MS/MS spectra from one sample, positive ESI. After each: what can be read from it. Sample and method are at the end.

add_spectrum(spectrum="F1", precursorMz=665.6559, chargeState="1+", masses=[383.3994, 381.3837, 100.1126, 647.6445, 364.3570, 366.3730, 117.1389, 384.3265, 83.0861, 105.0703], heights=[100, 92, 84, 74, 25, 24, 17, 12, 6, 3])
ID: Likely formula C42H84N2O3 ([M+H]+, ion C42H85N2O3+). RT 1914 s.

add_spectrum(spectrum="F2", precursorMz=801.6940, masses=[801.6935, 545.4539, 523.4713, 573.4836, 551.5039, 95.0858, 81.0706, 85.1018, 109.1015, 97.1017], heights=[100, 20, 20, 11, 10, 6, 5, 5, 4, 3], annotation=["precursor", "", "C31H64NaO4+", "", "", "C7H11+", "C6H9+", "C6H13+", "C8H13+", "C7H13+"])
ID: Ion formula C49H94NaO6+; adduct and structure open. Class: Glycerolipids. RT 1895 s.

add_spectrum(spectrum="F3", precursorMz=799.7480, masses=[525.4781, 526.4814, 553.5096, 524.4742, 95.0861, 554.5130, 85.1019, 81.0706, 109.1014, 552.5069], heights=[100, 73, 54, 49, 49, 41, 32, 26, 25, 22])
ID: By mass alone: 109.1014 C8H13+, 95.0861 C7H11+, 85.1019 C6H13+, 81.0706 C6H9+. RT 1915 s.

add_spectrum(spectrum="F4", precursorMz=369.3518, masses=[369.3514, 147.1168, 161.1325, 95.0862, 135.1169, 109.1015, 81.0705, 198.1850, 175.1482, 149.1327], heights=[100, 70, 68, 47, 45, 45, 34, 29, 28, 27], annotation=["precursor", "C11H15+", "C12H17+", "C7H11+", "C10H15+", "C8H13+", "C6H9+", "", "C13H19+ (C14H26 lost)", "C11H17+"])
ID: [M+H-2H2O]+ of C27H48O2; a weak lead is 5-beta-cholestan-3-beta,6-beta-diol, CC(C)CCCC(C)C1CCC2C3CC(O)C4CC(O)CCC4(C)C3CCC12C or something close to it. Class: Steroids and steroid derivatives. RT 1903 s.
Candidates, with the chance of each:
  Cholesterol, CC(C)CCCC(C)C1CCC2C3CC=C4CC(O)CCC4(C)C3CCC12C as [M+H-H2O]+: 0.30
  5-beta-cholestan-3-beta,6-beta-diol, CC(C)CCCC(C)C1CCC2C3CC(O)C4CC(O)CCC4(C)C3CCC12C as [M+H-2H2O]+: 0.05
  none of these: 0.65

add_spectrum(spectrum="F5", precursorMz=827.7092, chargeState="1+", masses=[827.7091, 571.4689, 549.4880, 551.5029, 573.4846, 95.0862, 85.1017, 81.0705, 83.0861, 97.1018], heights=[100, 23, 16, 12, 11, 7, 5, 5, 5, 4], annotation=["precursor", "", "", "C33H68NaO4+", "", "C7H11+", "C6H13+", "C6H9+", "C6H11+", "C7H13+"])
ID: Ion formula C51H96NaO6+; adduct and structure open. Class: Glycerolipids. RT 1910 s.

add_spectrum(spectrum="F6", precursorMz=904.8312, masses=[100.1126, 83.0862, 308.2943, 95.0860, 648.5035, 338.3409, 81.0703], heights=[100, 16, 5, 4, 3, 3, 3], annotation=["", "C6H11+", "", "C7H11+", "", "", ""])
ID: Ion formula C57H110NO6+; adduct and structure open. This scan alone may not settle the call. RT 1908 s.

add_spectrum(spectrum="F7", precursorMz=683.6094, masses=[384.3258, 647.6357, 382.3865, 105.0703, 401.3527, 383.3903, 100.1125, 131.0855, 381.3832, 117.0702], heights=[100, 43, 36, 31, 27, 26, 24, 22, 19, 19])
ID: Precursor loses HCl to 647.6357. By mass alone: 131.0855 C10H11+, 117.0702 C9H9+, 105.0703 C8H9+, 100.1125 C6H14N+. RT 1905 s.

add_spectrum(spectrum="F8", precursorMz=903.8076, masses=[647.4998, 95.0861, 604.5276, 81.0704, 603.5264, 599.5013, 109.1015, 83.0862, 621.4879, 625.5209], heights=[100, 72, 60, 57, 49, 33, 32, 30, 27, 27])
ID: By mass alone: 109.1015 C8H13+, 95.0861 C7H11+, 83.0862 C6H11+, 81.0704 C6H9+. RT 1888 s.

add_spectrum(spectrum="F9", precursorMz=551.5037, chargeState="1+", masses=[551.5026, 95.0861, 85.1019, 81.0706, 109.1016, 83.0862, 123.1170, 97.1018, 239.2366, 137.1323], heights=[100, 84, 58, 49, 43, 42, 26, 26, 25, 9], annotation=["precursor", "C7H11+", "C6H13+", "C6H9+", "C8H13+", "C6H11+", "C9H15+", "C7H13+", "", "C10H17+"])
ID: Best ion formula, uncertain: C35H67O4+. Class: Glycerolipids. RT 1912 s.

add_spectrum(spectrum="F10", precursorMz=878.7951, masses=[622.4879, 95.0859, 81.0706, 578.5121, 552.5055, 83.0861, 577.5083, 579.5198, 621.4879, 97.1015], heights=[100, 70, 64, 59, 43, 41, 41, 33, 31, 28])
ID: By mass alone: 97.1015 C7H13+, 95.0859 C7H11+, 83.0861 C6H11+, 81.0706 C6H9+. RT 1889 s.

add_spectrum(spectrum="F11", precursorMz=492.2383, chargeState="1+", masses=[163.0753, 133.0648, 105.0702, 107.0495, 145.0647, 121.0649, 159.0803, 189.0910, 147.0802, 171.0800], heights=[100, 95, 56, 54, 47, 31, 28, 23, 15, 11], annotation=["C10H11O2+", "C9H9O+", "C8H9+", "C7H7O+", "C10H9O+", "C8H9O+", "C11H11O+", "C12H13O2+", "C10H11O+", ""])
ID: Likely formula C29H30O6 ([M+NH4]+, ion C29H34NO6+). Class: Benzene and substituted derivatives. RT 1899 s.
Candidates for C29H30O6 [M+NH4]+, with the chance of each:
  c1ccc(OCC2CO2)c(Cc2cccc(Cc3ccccc3OCC3CO3)c2OCC2CO2)c1: 0.09
  CC(c1ccc(OCC2CO2)cc1)(c1ccc(OCC2CO2)cc1)c1ccc(OCC2CO2)cc1: 0.06
  c1cc(OCC2CO2)ccc1Cc1ccc(Cc2ccc(OCC3CO3)cc2)c(OCC2CO2)c1: 0.04
  none of these: 0.81

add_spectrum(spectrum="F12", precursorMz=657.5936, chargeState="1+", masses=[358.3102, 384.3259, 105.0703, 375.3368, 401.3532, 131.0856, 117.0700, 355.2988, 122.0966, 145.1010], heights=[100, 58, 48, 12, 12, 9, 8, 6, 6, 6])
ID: Best ion formula, uncertain: C42H77N2O3+. RT 1887 s.

add_spectrum(spectrum="F13", precursorMz=339.3258, chargeState="1+", masses=[247.2419, 135.1168, 149.1325, 83.0862, 97.1017, 95.0861, 265.2525, 121.1014, 81.0706, 163.1480], heights=[100, 71, 70, 67, 62, 62, 61, 53, 53, 45], annotation=["", "C10H15+", "C11H17+ (C11H26O2 lost)", "C6H11+", "C7H13+", "C7H11+", "", "C9H13+", "C6H9+", "C12H19+ (C10H24O2 lost)"])
ID: Ion formula C22H43O2+; adduct and structure open. Class: Fatty Acyls. RT 1915 s.

add_spectrum(spectrum="F14", precursorMz=330.1699, chargeState="1+", masses=[133.0648, 163.0753, 107.0496, 105.0703, 121.0650, 159.0804, 98.9846, 189.0911, 145.0649, 147.0804], heights=[100, 54, 42, 39, 30, 21, 18, 18, 15, 12], annotation=["C9H9O+ (C10H15NO3 lost)", "C10H11O2+ (C9H13NO2 lost)", "C7H7O+", "C8H9+", "C8H9O+", "C11H11O+ (C8H13NO3 lost)", "", "C12H13O2+ (C7H11NO2 lost)", "C10H9O+ (C9H15NO3 lost)", "C10H11O+ (C9H13NO3 lost)"])
ID: [M+NH4]+ of C19H20O4; a weak lead is c1cc(OCC2CO2)ccc1Cc1ccc(OCC2CO2)cc1 or something close to it. Class: Benzene and substituted derivatives. RT 1914 s.
Candidates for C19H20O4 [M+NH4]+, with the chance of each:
  c1cc(OCC2CO2)ccc1Cc1ccc(OCC2CO2)cc1: 0.18
  c1ccc(OCC2CO2)c(Cc2ccccc2OCC2CO2)c1: 0.12
  c1ccc(OCC2CO2)c(Cc2ccc(OCC3CO3)cc2)c1: 0.07
  none of these: 0.63

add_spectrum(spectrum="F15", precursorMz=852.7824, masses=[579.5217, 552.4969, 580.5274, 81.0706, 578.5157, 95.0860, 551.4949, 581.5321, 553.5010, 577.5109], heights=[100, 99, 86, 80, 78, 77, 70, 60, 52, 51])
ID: By mass alone: 95.0860 C7H11+, 81.0706 C6H9+. RT 1895 s.

add_spectrum(spectrum="F16", precursorMz=265.2526, chargeState="1+", masses=[265.2524, 247.2419, 95.0861, 97.1017, 83.0862, 81.0706, 135.1168, 121.1014, 109.1015, 149.1324], heights=[100, 87, 77, 65, 62, 58, 53, 53, 51, 42], annotation=["precursor", "", "C7H11+ (C11H22O lost)", "C7H13+ (C11H20O lost)", "C6H11+ (C12H22O lost)", "C6H9+ (C12H24O lost)", "C10H15+ (C8H18O lost)", "C9H13+ (C9H20O lost)", "C8H13+ (C10H20O lost)", "C11H17+ (C7H16O lost)"])
ID: Ion formula C18H33O+; adduct and structure open. Class: Fatty Acyls. RT 1915 s.

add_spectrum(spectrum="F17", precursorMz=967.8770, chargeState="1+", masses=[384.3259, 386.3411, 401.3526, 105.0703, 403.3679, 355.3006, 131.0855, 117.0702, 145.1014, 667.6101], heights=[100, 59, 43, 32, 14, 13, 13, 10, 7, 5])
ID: By mass alone: 145.1014 C11H13+, 131.0855 C10H11+, 117.0702 C9H9+, 105.0703 C8H9+. RT 1886 s.

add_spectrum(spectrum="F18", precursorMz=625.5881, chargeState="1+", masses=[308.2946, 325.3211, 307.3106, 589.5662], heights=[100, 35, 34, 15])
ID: Ion formula C38H77N2O4+; adduct and structure open. RT 1913 s.

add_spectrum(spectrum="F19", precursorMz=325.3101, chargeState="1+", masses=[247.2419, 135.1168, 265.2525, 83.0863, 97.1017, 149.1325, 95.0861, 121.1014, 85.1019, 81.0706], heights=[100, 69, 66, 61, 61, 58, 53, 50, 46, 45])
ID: By mass alone: 121.1014 C9H13+, 97.1017 C7H13+, 95.0861 C7H11+, 85.1019 C6H13+, 83.0863 C6H11+, 81.0706 C6H9+. RT 1902 s.

add_spectrum(spectrum="F20", precursorMz=851.7791, masses=[578.5169, 551.4939, 579.5253, 95.0861, 577.5117, 81.0706, 83.0862, 552.4974, 580.5291, 550.4917], heights=[100, 99, 93, 73, 72, 70, 70, 65, 63, 58], annotation=["C36H68NO4+", "", "", "C7H11+", "", "C6H9+", "C6H11+", "", "", ""])
ID: Best ion formula, uncertain: C52H103N2O6+. Another ion of the same compound would help confirm this. RT 1891 s.

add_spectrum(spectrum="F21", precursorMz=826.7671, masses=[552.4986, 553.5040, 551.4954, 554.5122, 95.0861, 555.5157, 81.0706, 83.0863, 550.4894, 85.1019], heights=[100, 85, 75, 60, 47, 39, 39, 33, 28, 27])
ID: By mass alone: 95.0861 C7H11+, 85.1019 C6H13+, 83.0863 C6H11+, 81.0706 C6H9+. RT 1905 s.

add_spectrum(spectrum="F22", precursorMz=853.7247, chargeState="1+", masses=[853.7242, 597.4839, 575.5034, 95.0860, 551.4995, 573.4843, 81.0706, 571.4705, 599.5014, 577.5208], heights=[100, 17, 10, 7, 6, 6, 5, 5, 4, 4], annotation=["precursor", "", "C35H68NaO4+", "C7H11+", "", "", "C6H9+", "C35H64NaO4+", "C37H68NaO4+", ""])
ID: Ion formula C53H98NaO6+; adduct and structure open. Class: Glycerolipids. RT 1912 s.

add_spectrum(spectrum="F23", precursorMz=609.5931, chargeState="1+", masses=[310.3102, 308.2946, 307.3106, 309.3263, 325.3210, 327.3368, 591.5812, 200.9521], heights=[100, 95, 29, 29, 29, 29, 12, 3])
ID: Ion formula C38H77N2O3+; adduct and structure open. RT 1912 s.

add_spectrum(spectrum="F24", precursorMz=701.6188, chargeState="1+", masses=[384.3257, 401.3525, 105.0703, 131.0856, 355.2992, 117.0701, 665.5981, 367.2994, 145.1011, 122.0966], heights=[100, 40, 16, 13, 12, 9, 8, 5, 5, 3], annotation=["", "", "C8H9+", "C10H11+", "", "C9H9+", "", "", "C11H13+", ""])
ID: Best ion formula, uncertain: C44H81N2O4+. Class: Fatty Acyls. RT 1917 s.
Candidates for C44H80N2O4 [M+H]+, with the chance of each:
  CCCCCCC(O)CCCCCCCCCCC(=O)NCc1cccc(CNC(=O)CCCCCCCCCCC(O)CCCCCC)c1: 0.42
  none of these: 0.58

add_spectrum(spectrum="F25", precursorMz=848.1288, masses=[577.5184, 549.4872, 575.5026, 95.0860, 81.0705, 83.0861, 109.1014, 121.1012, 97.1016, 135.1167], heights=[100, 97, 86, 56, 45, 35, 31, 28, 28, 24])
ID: By mass alone: 121.1012 C9H13+, 109.1014 C8H13+, 97.1016 C7H13+, 95.0860 C7H11+, 83.0861 C6H11+, 81.0705 C6H9+. RT 1900 s.

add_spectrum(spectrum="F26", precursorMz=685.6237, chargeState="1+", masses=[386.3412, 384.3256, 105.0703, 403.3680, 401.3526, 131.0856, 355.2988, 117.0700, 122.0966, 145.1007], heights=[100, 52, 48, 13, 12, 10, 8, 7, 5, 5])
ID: Best ion formula, uncertain: C44H81N2O3+. RT 1891 s.

add_spectrum(spectrum="F27", precursorMz=862.7812, chargeState="1+", masses=[563.5037, 591.5355, 575.5034, 95.0862, 81.0707, 97.1017, 109.1017, 83.0862, 121.1016, 135.1169], heights=[100, 53, 52, 48, 39, 29, 25, 24, 21, 19], annotation=["C36H67O4+", "C38H71O4+", "", "C7H11+", "C6H9+", "C7H13+", "C8H13+", "C6H11+", "C9H13+", "C10H15+"])
ID: Best ion formula, uncertain: C54H104NO6+. RT 1892 s.

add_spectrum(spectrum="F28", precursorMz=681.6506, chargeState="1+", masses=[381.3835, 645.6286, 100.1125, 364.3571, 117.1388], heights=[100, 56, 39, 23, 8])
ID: By mass alone: 117.1388 C6H17N2+, 100.1125 C6H14N+. RT 1894 s.

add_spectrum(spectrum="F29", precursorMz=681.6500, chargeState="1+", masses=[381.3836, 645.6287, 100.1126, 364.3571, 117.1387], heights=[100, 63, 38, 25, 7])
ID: Ion formula C42H85N2O4+; adduct and structure open. RT 1913 s.

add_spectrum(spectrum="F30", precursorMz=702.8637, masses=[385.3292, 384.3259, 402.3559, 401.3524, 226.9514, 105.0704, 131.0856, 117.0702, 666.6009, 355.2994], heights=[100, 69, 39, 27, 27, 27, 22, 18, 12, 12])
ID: By mass alone: 131.0856 C10H11+, 117.0702 C9H9+, 105.0704 C8H9+. RT 1900 s.

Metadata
Source: Homo sapiens
MS platform: Exactive (Thermo Scientific)
Preparation in this study: Lipids extracted from cells, resuspended in chloroform/methanol 2:1; Ultimate 3000 UHPLC, Accucore C18 reverse phase column, Q Exactive Orbitrap, positive ESI, m/z 250-1800.
Treatment: palmitate
Material: hepatoma cells
Strain: HepG2
Extract: chloroform/methanol
Study: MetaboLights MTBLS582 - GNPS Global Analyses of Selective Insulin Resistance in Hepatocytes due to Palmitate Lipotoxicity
